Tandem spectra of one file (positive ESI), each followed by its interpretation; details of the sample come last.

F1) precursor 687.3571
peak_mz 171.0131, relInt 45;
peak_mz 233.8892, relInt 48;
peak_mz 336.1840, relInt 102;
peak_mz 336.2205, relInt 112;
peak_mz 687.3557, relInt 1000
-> Best ion formula, uncertain: C42H47N4O5+. A better scan would help confirm this. RT 295 s.
Annotated peaks: 336.1840: C21H24N2O2+•; 336.2205: C22H28N2O+•; 687.3557: C42H47N4O5+ (precursor)

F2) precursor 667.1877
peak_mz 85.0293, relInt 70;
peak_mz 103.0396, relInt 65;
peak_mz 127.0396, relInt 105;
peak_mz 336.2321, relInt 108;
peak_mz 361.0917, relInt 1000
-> Tentatively COc1cc(-c2cc(=O)c3c(O)c(OC)c(OC4OC(COC(=O)CC(C)(O)CC(=O)O)C(O)C(O)C4O)c(OC)c3o2)ccc1O or a related isomer (C30H34O17, [M+H]+). RT 296 s.
Chance of each structure for C30H34O17 [M+H]+: COc1cc(-c2cc(=O)c3c(O)c(OC)c(OC(=O)CC(C)(O)CC(=O)O)c(OC)c3o2)ccc1OC1OC(CO)C(O)C(O)C1O 0.06; COc1cc(-c2cc(=O)c3c(O)c(OC)c(OC4OC(COC(=O)CC(C)(O)CC(=O)O)C(O)C(O)C4O)c(OC)c3o2)ccc1O 0.05; Sudachiin B, COc1cc(-c2cc(=O)c3c(O)c(OC)c(O)c(OC)c3o2)ccc1OC1OC(COC(=O)CC(C)(O)COC=O)C(O)C(O)C1O 0.05; not listed 0.84
Annotated peaks: 85.0293: C4H5O2+; 103.0396: C4H7O3+; 127.0396: C6H7O3+; 361.0917: C18H17O8+

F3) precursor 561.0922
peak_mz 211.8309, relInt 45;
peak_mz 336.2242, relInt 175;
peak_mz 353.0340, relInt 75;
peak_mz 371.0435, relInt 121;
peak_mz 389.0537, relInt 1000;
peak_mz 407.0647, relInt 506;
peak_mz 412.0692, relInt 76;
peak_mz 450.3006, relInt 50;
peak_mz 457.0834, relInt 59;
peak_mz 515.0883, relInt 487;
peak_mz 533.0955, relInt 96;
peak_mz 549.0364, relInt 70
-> Tentative formulas, best first: C16H26NaO20+, score 0.08. Neutral losses: CH2O2 to 515.0883. RT 303 s.

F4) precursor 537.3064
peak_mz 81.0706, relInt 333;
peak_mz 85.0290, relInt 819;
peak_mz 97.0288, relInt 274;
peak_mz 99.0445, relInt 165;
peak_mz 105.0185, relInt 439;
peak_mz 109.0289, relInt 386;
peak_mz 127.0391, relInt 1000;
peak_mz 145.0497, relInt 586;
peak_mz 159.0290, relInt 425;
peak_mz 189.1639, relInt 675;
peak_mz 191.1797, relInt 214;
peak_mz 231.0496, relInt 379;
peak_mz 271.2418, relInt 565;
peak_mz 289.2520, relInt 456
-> Best ion formula, uncertain: C29H45O9+. RT 304 s.
Annotated peaks: 81.0706: C6H9+; 85.0290: C4H5O2+; 97.0288: C5H5O2+; 99.0445: C5H7O2+; 105.0185: C3H5O4+; 109.0289: C6H5O2+; 127.0391: C6H7O3+; 145.0497: C6H9O4+; 159.0290: C6H7O5+; 189.1639: C14H21+; 191.1797: C14H23+; 231.0496: C9H11O7+; 271.2418: C20H31+; 289.2520: C20H33O+

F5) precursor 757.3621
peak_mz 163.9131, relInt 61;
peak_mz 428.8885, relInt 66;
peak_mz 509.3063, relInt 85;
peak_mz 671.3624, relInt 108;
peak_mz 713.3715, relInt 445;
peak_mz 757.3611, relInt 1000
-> Best ion formula, uncertain: C35H58NaO16+. RT 304 s.
Annotated peaks: 509.3063: C26H46NaO8+; 671.3624: C32H56NaO13+ loss of C3H2O3; 713.3715: C34H58NaO14+ loss of CO2; 757.3611: C35H58NaO16+ (precursor)

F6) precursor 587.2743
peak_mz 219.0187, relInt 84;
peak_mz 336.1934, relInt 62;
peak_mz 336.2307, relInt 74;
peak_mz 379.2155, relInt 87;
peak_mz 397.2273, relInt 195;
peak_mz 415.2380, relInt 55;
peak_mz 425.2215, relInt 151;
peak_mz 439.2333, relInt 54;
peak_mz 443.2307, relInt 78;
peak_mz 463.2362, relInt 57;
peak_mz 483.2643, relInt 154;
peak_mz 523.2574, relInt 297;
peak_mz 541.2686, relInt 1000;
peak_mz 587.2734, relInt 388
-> Tentative formulas, best first: C25H49O11P2+, score 0.16. Neutral losses: CH2O2 to 541.2686, CH2O2 + H2O to 523.2574, C6H10O5 to 425.2215. RT 310 s.

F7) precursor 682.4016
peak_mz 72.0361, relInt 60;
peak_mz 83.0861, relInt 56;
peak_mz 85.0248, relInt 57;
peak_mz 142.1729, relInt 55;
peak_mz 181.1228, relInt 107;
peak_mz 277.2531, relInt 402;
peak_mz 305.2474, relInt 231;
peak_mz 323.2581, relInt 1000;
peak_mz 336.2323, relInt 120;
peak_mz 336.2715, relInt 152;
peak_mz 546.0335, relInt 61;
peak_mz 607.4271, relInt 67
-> Likely formula C32H56O14 ([M+NH4]+, ion C32H60NO14+). RT 316 s.
Annotated peaks: 83.0861: C6H11+; 181.1228: C11H17O2+; 277.2531: C19H33O+; 305.2474: C20H33O2+; 323.2581: C20H35O3+; 336.2323: C23H30NO+

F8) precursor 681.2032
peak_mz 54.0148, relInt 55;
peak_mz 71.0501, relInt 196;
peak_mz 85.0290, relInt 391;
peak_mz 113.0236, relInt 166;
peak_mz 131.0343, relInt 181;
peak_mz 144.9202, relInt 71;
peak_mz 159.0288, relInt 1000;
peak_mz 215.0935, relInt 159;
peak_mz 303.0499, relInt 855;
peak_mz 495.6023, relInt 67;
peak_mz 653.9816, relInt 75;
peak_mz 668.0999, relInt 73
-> Likely formula C31H36O17 ([M+H]+, ion C31H37O17+). RT 328 s.
Chance of each structure for C31H36O17 [M+H]+: CCCC(=O)OC1C(O)C(COC2OC(C)C(O)C(O)C2O)OC(Oc2c(-c3ccc(O)c(O)c3)oc3cc(O)cc(O)c3c2=O)C1O 0.17; CCCC(=O)OC1C(C)OC(OCC2OC(Oc3c(-c4ccc(O)c(O)c4)oc4cc(O)cc(O)c4c3=O)C(O)C(O)C2O)C(O)C1O 0.07; CCCC(=O)OC1C(O)C(CO)OC(OC2C(C)OC(Oc3c(-c4ccc(O)c(O)c4)oc4cc(O)cc(O)c4c3=O)C(O)C2O)C1O 0.04; not listed 0.72
Annotated peaks: 71.0501: C4H7O+; 85.0290: C4H5O2+; 113.0236: C5H5O3+; 131.0343: C5H7O4+; 159.0288: C6H7O5+; 303.0499: C15H11O7+

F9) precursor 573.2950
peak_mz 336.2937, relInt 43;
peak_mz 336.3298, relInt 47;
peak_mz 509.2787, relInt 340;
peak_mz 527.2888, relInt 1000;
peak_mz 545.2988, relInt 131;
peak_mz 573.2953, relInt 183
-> Likely formula C34H40N2O6 ([M+H]+, ion C34H41N2O6+). RT 328 s.
Chance of each structure for C34H40N2O6 [M+H]+: CC(C)=CCCC(C)=CCCC1(C)Oc2c(c(O)cc3c2CN(C(Cc2c[nH]c4ccccc24)C(=O)O)C3=O)CC1O 0.41; not listed 0.59
Annotated peaks: 509.2787: C33H37N2O3+ loss of CH2O2 + H2O; 527.2888: C33H39N2O4+ loss of CH2O2; 545.2988: C33H41N2O5+ loss of CO; 573.2953: C34H41N2O6+ (precursor)

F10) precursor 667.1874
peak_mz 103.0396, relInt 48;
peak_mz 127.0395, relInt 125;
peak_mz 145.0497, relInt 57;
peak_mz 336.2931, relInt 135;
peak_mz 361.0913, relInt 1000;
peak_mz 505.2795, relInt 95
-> Tentatively COc1cc(-c2cc(=O)c3c(O)c(OC)c(OC4OC(COC(=O)CC(C)(O)CC(=O)O)C(O)C(O)C4O)c(OC)c3o2)ccc1O or a related isomer (C30H34O17, [M+H]+). RT 340 s.
Chance of each structure for C30H34O17 [M+H]+: COc1cc(-c2cc(=O)c3c(O)c(OC)c(OC(=O)CC(C)(O)CC(=O)O)c(OC)c3o2)ccc1OC1OC(CO)C(O)C(O)C1O 0.06; COc1cc(-c2cc(=O)c3c(O)c(OC)c(OC4OC(COC(=O)CC(C)(O)CC(=O)O)C(O)C(O)C4O)c(OC)c3o2)ccc1O 0.05; Sudachiin B, COc1cc(-c2cc(=O)c3c(O)c(OC)c(O)c(OC)c3o2)ccc1OC1OC(COC(=O)CC(C)(O)COC=O)C(O)C(O)C1O 0.05; not listed 0.84
Annotated peaks: 103.0396: C4H7O3+; 127.0395: C6H7O3+; 145.0497: C6H9O4+; 361.0913: C18H17O8+

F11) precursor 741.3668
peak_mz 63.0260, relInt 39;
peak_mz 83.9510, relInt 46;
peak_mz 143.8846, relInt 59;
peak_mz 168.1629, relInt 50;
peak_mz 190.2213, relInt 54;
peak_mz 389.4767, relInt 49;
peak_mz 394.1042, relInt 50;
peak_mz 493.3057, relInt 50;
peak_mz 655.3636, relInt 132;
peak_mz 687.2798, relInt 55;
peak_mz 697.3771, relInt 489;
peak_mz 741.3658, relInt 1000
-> Best ion formula, uncertain: C35H58NaO15+. RT 344 s.
Annotated peaks: 655.3636: C32H56NaO12+ loss of C3H2O3; 697.3771: C34H58NaO13+ loss of CO2; 741.3658: C35H58NaO15+ (precursor)

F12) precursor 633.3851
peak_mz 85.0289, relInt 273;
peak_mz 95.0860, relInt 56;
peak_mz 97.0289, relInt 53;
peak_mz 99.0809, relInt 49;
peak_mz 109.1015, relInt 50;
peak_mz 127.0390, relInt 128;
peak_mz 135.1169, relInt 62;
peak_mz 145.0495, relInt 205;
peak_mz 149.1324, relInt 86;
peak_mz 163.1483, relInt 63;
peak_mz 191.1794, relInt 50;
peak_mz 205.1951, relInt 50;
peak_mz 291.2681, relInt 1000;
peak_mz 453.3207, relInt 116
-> Likely formula C32H56O12 ([M+H]+, ion C32H57O12+). RT 346 s.
Annotated peaks: 85.0289: C4H5O2+; 95.0860: C7H11+; 97.0289: C5H5O2+; 99.0809: C6H11O+; 109.1015: C8H13+; 127.0390: C6H7O3+; 135.1169: C10H15+; 145.0495: C6H9O4+; 149.1324: C11H17+; 163.1483: C12H19+; 191.1794: C14H23+; 205.1951: C15H25+; 291.2681: C20H35O+; 453.3207: C26H45O6+ loss of C6H12O6

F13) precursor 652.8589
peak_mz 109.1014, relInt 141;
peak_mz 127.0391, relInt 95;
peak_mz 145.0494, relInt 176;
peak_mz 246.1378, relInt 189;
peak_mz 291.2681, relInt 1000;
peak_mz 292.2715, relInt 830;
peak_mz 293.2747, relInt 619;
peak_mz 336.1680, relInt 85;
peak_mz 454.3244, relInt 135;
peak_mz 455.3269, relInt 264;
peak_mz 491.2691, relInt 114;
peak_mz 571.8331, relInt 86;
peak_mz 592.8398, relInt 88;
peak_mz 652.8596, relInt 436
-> By mass alone: 127.0391 C6H7O3+, 109.1014 C8H13+. RT 348 s.

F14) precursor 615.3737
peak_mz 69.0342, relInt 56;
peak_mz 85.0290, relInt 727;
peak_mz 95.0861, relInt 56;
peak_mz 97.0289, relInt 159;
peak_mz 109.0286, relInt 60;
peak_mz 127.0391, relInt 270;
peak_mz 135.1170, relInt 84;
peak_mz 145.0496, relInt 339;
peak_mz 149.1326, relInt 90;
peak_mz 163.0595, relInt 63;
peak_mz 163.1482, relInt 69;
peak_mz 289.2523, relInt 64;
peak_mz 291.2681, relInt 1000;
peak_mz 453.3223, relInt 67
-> Likely formula C32H54O11 ([M+H]+, ion C32H55O11+). RT 348 s.
Annotated peaks: 69.0342: C4H5O+; 85.0290: C4H5O2+; 95.0861: C7H11+; 97.0289: C5H5O2+; 109.0286: C6H5O2+; 127.0391: C6H7O3+; 135.1170: C10H15+; 145.0496: C6H9O4+; 149.1326: C11H17+; 163.0595: C6H11O5+; 163.1482: C12H19+; 289.2523: C20H33O+; 291.2681: C20H35O+; 453.3223: C26H45O6+ loss of C6H10O5

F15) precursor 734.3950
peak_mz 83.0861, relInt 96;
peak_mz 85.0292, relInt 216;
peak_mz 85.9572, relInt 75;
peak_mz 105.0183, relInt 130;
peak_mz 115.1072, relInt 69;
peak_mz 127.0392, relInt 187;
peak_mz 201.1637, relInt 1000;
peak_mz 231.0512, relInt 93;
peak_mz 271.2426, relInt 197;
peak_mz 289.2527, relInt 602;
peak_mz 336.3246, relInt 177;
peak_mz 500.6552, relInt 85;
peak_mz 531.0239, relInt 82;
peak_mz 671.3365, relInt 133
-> Likely formula C35H56O15 ([M+NH4]+, ion C35H60NO15+). RT 352 s.
Annotated peaks: 83.0861: C6H11+; 85.0292: C4H5O2+; 105.0183: C3H5O4+; 127.0392: C6H7O3+; 201.1637: C15H21+; 231.0512: C9H11O7+; 271.2426: C20H31+; 289.2527: C20H33O+

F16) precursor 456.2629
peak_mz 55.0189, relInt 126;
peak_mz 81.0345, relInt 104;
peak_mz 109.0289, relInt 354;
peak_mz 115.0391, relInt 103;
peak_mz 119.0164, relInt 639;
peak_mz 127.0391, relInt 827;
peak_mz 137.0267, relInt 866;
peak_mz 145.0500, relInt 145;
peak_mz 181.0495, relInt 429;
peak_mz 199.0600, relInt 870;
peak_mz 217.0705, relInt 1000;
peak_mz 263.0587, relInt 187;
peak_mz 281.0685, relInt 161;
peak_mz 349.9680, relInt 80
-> Tentative formulas, best first: C20H42NO8S+, score 0.31. By mass alone: 127.0391 C6H7O3+, 115.0391 C5H7O3+, 109.0289 C6H5O2+. RT 357 s.

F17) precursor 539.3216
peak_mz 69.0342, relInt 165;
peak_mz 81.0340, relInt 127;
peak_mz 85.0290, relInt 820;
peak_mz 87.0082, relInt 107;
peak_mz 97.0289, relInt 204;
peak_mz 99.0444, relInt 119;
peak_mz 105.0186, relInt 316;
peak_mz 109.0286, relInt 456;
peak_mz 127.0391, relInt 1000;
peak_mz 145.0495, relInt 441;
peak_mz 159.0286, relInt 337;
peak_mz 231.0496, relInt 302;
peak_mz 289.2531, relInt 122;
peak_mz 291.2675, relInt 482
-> Likely formula C29H46O9 ([M+H]+, ion C29H47O9+). RT 358 s.
Annotated peaks: 69.0342: C4H5O+; 81.0340: C5H5O+; 85.0290: C4H5O2+; 87.0082: C3H3O3+; 97.0289: C5H5O2+; 99.0444: C5H7O2+; 105.0186: C3H5O4+; 109.0286: C6H5O2+; 127.0391: C6H7O3+; 145.0495: C6H9O4+; 159.0286: C6H7O5+; 231.0496: C9H11O7+; 289.2531: C20H33O+; 291.2675: C20H35O+

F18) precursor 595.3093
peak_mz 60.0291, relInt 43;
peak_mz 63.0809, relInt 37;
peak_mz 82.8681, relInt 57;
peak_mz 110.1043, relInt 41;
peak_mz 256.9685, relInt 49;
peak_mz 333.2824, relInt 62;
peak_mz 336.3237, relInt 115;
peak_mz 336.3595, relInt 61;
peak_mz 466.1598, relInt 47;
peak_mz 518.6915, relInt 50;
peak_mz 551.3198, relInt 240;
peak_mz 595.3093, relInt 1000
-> Ion formula C29H48NaO11+; adduct and structure open. This ion alone may not settle the call. RT 366 s.

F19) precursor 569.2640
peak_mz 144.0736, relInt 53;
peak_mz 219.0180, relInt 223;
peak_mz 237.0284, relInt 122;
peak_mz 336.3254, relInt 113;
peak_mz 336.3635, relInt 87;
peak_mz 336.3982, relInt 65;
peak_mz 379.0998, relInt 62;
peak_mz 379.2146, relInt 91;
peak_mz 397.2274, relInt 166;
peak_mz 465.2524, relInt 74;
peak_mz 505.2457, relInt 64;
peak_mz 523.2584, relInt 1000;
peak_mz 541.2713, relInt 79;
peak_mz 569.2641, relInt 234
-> Best ion formula, uncertain: C34H37N2O6+. RT 399 s.
Annotated peaks: 397.2274: C27H29N2O+ loss of C7H8O5; 465.2524: C31H33N2O2+ loss of C3H4O4; 523.2584: C33H35N2O4+ loss of CH2O2; 541.2713: C33H37N2O5+ loss of CO; 569.2641: C34H37N2O6+ (precursor)

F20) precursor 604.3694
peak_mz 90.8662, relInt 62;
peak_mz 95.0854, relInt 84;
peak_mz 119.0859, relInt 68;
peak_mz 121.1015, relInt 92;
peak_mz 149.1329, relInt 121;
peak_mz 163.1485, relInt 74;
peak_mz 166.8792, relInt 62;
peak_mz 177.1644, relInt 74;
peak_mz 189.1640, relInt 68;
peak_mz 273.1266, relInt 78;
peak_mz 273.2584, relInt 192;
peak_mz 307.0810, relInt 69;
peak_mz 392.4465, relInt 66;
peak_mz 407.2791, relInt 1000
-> Best ion formula, uncertain: C30H54NO11+. RT 400 s.
Annotated peaks: 95.0854: C7H11+; 119.0859: C9H11+; 121.1015: C9H13+; 149.1329: C11H17+; 163.1485: C12H19+; 177.1644: C13H21+; 189.1640: C14H21+; 273.1266: C20H17O+; 273.2584: C20H33+; 307.0810: C15H15O7+; 407.2791: C24H39O5+ loss of C6H15NO6

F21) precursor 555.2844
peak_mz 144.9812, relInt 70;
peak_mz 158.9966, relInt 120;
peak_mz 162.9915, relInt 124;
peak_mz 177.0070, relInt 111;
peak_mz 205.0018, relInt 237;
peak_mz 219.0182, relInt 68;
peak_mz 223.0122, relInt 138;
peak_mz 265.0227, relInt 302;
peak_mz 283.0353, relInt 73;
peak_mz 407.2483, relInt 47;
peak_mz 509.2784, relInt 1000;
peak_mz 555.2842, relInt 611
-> Tentative formulas, best first: C25H49O9P2+, score 0.25. Neutral losses: CH2O2 to 509.2784. RT 406 s.

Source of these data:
Source: Aeonium
Mass spectrometer: Orbitrap Fusion
Material: leaf
Setting: botanical garden, adult live plants
Title: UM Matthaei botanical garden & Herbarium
Tags: Plant peptides
